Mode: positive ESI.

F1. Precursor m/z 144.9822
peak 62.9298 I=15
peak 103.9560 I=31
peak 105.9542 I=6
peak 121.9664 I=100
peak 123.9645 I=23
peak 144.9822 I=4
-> Reads as inorganic or metal-containing ion. RT 3.1 min.

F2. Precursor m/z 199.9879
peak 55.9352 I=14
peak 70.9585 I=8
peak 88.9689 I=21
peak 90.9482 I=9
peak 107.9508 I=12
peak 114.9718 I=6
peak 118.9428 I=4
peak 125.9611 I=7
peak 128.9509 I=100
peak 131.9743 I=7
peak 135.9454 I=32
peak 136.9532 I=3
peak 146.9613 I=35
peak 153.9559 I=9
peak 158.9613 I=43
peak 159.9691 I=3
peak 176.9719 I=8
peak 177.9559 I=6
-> Reads as inorganic or metal-containing ion. RT 3.1 min.

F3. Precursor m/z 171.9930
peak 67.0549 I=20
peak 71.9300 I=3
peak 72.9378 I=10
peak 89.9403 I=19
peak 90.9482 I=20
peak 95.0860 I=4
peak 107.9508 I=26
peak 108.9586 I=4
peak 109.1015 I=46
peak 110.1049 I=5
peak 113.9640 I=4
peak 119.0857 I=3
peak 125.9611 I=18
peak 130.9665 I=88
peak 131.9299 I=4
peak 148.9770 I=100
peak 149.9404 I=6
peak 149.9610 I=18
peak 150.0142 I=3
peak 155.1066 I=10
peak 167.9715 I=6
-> Reads as inorganic or metal-containing ion. RT 3.1 min.

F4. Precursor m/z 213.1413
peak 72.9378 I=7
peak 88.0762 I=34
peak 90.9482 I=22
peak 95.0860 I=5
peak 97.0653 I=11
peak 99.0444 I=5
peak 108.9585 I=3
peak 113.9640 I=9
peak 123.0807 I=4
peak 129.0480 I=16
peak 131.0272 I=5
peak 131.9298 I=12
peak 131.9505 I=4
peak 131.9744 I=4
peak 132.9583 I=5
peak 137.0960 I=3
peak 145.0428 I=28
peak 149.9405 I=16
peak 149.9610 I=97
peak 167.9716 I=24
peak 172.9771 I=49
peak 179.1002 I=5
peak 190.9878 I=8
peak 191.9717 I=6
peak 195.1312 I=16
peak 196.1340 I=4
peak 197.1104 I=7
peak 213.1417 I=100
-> Neutral losses: H2O to 195.1312. RT 3.2 min.

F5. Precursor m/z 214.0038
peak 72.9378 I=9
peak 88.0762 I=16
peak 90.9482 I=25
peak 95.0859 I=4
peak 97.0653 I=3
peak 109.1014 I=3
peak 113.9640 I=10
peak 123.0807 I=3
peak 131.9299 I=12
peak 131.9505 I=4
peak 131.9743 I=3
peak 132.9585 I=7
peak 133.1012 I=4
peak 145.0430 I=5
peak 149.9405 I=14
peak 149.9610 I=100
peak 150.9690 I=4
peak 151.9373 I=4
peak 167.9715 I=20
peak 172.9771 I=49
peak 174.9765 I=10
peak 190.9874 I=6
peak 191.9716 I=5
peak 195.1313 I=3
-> Reads as inorganic or metal-containing ion. RT 3.0 min.

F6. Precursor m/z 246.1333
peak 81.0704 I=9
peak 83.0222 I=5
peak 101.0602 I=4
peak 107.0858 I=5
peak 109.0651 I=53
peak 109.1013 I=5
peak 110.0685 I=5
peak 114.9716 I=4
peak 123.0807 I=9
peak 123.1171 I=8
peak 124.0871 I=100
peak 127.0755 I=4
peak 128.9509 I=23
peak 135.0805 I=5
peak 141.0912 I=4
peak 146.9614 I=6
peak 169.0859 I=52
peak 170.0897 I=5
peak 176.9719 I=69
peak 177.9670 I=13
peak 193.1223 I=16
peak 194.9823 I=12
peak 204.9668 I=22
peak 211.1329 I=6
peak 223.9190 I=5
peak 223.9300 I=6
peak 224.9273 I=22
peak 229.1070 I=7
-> Likely formula C11H16O5 ([M+NH4]+, ion C11H20NO5+). RT 2.9 min.

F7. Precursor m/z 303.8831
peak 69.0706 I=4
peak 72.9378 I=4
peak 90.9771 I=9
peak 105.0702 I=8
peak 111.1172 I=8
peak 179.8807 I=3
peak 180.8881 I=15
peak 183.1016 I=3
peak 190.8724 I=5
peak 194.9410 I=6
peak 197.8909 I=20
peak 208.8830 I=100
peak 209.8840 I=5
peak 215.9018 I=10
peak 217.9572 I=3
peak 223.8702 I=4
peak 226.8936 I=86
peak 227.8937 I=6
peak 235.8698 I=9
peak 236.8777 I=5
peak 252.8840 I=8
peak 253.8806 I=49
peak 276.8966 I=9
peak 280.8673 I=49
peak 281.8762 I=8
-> Reads as inorganic or metal-containing ion. RT 3.2 min.

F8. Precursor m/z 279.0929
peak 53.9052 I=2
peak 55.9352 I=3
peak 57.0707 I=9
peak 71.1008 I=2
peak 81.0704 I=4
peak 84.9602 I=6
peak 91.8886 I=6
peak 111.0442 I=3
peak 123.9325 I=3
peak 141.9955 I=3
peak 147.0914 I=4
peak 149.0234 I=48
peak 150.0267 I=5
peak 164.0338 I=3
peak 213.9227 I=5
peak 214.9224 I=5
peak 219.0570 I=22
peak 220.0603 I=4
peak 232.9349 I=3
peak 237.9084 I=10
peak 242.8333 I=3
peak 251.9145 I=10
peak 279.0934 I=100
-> Composition C18H16OP+; not identified further. A better scan would help confirm this. RT 3.0 min.

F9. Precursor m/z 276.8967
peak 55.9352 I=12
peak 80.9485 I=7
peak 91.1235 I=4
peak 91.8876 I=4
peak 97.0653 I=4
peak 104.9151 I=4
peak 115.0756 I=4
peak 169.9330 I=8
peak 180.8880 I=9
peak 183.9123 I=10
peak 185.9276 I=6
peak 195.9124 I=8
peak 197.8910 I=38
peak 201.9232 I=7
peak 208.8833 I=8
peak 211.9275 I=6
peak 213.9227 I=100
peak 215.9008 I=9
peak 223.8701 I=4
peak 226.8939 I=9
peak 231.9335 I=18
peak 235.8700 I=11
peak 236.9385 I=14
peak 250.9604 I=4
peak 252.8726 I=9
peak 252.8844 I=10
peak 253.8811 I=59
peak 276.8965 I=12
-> Reads as inorganic or metal-containing ion. RT 3.2 min.

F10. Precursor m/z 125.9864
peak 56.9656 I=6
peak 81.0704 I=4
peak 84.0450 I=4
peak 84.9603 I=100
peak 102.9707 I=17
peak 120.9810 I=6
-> Likely calcium adduct ion: CaC3H4NO2+. RT 3.1 min.

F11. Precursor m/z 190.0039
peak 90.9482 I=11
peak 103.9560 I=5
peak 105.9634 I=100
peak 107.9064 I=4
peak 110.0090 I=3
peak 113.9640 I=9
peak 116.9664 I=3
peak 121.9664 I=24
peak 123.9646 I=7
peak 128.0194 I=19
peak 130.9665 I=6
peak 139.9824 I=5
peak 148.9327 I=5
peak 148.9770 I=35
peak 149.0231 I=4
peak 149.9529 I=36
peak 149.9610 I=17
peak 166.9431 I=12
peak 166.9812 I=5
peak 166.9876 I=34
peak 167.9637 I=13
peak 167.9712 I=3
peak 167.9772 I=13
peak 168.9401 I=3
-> Reads as inorganic or metal-containing ion. RT 3.2 min.

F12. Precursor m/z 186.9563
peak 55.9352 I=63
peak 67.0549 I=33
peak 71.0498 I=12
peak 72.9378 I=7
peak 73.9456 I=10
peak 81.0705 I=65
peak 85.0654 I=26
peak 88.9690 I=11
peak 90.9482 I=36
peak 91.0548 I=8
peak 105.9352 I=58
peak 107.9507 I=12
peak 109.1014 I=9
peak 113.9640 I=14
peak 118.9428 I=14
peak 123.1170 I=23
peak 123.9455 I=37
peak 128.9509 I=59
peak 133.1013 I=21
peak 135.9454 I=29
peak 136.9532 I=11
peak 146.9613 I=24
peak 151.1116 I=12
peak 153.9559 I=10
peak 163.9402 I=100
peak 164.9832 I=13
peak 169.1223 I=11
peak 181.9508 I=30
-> Reads as inorganic or metal-containing ion. RT 3.1 min.

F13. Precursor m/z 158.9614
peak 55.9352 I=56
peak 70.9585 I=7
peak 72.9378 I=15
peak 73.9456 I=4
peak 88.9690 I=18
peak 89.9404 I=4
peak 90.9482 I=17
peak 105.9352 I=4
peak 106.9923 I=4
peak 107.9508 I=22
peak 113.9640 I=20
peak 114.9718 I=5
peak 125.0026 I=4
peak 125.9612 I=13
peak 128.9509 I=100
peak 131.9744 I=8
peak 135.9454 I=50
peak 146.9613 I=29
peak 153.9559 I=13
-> Reads as inorganic or metal-containing ion. RT 2.9 min.

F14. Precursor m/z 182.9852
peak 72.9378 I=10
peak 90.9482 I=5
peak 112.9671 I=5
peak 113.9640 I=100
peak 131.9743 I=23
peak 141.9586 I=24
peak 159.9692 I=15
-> Reads as inorganic or metal-containing ion. RT 3.0 min.

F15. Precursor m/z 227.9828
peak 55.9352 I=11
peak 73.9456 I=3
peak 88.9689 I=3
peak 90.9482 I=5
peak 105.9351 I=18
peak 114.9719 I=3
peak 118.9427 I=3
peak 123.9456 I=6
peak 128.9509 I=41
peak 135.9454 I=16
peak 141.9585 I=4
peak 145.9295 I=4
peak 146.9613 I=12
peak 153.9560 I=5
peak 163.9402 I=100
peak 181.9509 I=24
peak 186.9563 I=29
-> Reads as inorganic or metal-containing ion. RT 3.1 min.

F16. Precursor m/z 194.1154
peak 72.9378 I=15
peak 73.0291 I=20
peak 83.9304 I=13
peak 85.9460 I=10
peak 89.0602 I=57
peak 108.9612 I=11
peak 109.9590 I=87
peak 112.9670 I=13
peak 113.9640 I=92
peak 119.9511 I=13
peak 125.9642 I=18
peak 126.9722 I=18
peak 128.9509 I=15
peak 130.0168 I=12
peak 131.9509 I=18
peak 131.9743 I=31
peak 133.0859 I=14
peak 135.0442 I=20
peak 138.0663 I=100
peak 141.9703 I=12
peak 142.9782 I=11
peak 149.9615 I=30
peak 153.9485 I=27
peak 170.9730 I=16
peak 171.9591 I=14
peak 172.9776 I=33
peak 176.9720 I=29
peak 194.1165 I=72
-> Reads as inorganic or metal-containing ion. A better scan would help confirm this. RT 3.2 min.

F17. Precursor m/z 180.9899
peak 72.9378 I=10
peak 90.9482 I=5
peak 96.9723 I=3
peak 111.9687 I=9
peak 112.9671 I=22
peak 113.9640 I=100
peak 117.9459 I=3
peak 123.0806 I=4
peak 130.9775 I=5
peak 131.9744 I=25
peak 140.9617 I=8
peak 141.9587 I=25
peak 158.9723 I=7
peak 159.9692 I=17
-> Reads as inorganic or metal-containing ion. RT 3.0 min.

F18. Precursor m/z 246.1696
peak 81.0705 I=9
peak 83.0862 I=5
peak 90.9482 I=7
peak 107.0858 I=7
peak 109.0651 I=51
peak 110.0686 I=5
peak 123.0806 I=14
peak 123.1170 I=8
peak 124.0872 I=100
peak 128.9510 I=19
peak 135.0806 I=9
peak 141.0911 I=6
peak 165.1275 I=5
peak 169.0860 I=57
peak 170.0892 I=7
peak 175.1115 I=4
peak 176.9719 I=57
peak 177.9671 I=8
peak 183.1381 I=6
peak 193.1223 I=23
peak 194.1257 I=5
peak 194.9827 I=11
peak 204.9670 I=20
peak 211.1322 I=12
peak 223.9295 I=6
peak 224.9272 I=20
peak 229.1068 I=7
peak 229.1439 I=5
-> Likely formula C12H20O4 ([M+NH4]+, ion C12H24NO4+). RT 3.0 min.

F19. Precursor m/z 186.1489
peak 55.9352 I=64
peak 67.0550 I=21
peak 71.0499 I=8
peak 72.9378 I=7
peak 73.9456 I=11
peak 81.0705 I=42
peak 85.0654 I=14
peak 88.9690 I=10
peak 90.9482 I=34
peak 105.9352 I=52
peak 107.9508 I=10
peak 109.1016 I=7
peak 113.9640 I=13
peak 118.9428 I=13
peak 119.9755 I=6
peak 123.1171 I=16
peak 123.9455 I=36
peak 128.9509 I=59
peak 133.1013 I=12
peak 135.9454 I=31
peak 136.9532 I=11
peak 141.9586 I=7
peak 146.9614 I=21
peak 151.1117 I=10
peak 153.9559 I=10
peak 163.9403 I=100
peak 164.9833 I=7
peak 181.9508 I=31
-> Composition C10H20NO2+; not identified further. A better scan would help confirm this. Some main peaks are unassigned, so the spectrum may be mixed. RT 3.0 min.

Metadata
Instrument: Q Exactive
Study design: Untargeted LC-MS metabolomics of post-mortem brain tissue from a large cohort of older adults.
Material: standard mix
Run type: standard
Dataset: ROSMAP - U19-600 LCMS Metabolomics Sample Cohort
